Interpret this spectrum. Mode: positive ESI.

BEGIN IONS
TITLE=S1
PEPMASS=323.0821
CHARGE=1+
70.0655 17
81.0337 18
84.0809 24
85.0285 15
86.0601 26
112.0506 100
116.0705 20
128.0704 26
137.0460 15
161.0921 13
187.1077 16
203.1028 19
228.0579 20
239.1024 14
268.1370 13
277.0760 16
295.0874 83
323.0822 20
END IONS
Losses from the precursor: CO to 295.0874, CH2O2 to 277.0760. Fragments with one fitting formula: 128.0704 C6H10NO2+, 112.0506 C4H6N3O+, 86.0601 C4H8NO+. Ranked ion formulas (unconfirmed): C9H15N4O9+ (83% of fragment height). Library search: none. RT 0.3 min.

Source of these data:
Sample origin: Rattus norvegicus
MS platform: maXis
Preparation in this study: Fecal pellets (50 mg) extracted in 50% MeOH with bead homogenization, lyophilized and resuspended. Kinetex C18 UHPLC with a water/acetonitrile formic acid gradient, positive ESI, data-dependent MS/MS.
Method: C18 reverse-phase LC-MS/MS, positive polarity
Material: feces
Dataset: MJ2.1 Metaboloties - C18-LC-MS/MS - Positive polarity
